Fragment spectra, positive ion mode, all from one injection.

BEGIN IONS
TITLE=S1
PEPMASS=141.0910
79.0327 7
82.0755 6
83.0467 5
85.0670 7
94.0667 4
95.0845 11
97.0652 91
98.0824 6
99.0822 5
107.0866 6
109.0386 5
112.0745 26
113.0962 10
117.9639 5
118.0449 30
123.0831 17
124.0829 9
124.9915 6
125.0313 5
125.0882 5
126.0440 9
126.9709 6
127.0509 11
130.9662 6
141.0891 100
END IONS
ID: Losses from the precursor: CO to 113.0962, CH2O2 to 95.0845. By mass alone: 113.0962 C7H13O+, 97.0652 C6H9O+. No formula scored well. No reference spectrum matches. RT = 1.0 min

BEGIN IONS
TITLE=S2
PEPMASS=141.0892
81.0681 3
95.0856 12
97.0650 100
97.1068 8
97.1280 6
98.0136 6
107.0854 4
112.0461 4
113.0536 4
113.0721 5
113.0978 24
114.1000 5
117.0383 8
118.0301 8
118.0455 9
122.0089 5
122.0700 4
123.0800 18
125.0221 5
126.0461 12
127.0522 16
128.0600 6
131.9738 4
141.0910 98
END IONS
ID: By mass alone: 123.0800 C8H11O+, 97.0650 C6H9O+, 95.0856 C7H11+. No formula scored well. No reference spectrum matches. RT = 1.0 min

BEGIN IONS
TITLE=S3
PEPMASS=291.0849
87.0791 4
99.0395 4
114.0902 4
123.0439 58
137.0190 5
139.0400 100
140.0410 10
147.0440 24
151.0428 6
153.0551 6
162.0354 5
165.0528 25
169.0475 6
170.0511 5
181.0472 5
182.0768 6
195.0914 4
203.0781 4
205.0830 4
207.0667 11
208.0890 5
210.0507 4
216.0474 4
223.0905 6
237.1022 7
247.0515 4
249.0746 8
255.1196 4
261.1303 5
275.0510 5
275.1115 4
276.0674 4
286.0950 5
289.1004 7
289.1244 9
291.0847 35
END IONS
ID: Composition C15H15O6+; not identified further. A better scan would help confirm this. RT = 1.2 min

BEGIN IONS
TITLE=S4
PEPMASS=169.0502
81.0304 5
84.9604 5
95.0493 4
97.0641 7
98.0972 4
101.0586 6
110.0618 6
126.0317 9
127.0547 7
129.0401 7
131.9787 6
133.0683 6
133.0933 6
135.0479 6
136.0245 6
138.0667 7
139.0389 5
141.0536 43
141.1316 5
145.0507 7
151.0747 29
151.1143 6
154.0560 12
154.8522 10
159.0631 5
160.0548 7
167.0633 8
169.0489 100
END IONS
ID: Composition C8H9O4+; not identified further. A better scan would help confirm this. RT = 1.3 min

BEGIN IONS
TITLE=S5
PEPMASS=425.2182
115.0556 7
123.0465 6
136.0582 5
139.0349 17
175.0740 9
179.0760 7
189.0564 7
197.0766 6
205.9987 11
223.0938 93 C10H13N3O3+•
224.0906 16 C11H14NO4+
224.1183 12 C14H14N3+
225.0684 5
225.1076 100
225.1373 7 C15H17N2+
226.1139 5
229.0648 11 C17H9O+
229.1089 5
236.9996 6
240.1282 6
249.0954 7
250.9852 6
257.0755 11
268.1251 8
271.1416 11
280.9891 10
291.0880 31 C18H13NO3+•
292.0905 7
297.0449 11
311.0311 5
336.0634 9
345.0093 6
365.1524 7
391.1552 5
392.0212 9
419.1322 10
END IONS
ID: Best ion formula, uncertain: C23H29N4O4+. Estimated probability 0.59. RT = 1.3 min

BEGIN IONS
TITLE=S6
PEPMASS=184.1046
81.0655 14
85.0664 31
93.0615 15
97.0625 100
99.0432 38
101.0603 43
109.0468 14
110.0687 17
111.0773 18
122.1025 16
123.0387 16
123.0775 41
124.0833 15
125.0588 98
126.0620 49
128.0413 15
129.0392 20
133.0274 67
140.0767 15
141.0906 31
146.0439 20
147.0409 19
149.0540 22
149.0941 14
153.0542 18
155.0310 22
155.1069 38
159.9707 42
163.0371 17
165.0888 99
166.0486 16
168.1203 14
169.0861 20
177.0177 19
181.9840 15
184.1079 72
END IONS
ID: Best ion formula, uncertain: C10H15O3+. What was isolated is the M+1 isotope of that ion. RT = 1.3 min

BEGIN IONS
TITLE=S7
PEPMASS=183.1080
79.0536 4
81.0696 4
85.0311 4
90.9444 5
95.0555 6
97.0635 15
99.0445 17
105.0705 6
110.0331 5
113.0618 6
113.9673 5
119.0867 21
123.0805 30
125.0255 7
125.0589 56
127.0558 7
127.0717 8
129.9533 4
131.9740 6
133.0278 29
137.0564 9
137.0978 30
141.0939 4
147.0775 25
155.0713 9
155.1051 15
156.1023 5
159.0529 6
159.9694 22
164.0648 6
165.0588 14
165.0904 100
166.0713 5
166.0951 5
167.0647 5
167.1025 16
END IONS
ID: No formula scored well. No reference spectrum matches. RT = 1.3 min

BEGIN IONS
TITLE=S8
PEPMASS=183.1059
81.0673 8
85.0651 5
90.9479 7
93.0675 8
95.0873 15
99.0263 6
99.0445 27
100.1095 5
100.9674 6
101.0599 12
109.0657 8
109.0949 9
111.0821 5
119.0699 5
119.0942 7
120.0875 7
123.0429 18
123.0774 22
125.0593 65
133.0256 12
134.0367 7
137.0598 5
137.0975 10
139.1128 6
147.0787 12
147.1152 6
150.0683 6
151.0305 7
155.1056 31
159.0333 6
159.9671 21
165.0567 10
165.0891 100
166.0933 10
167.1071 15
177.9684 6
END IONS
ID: No formula scored well. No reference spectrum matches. RT = 1.3 min
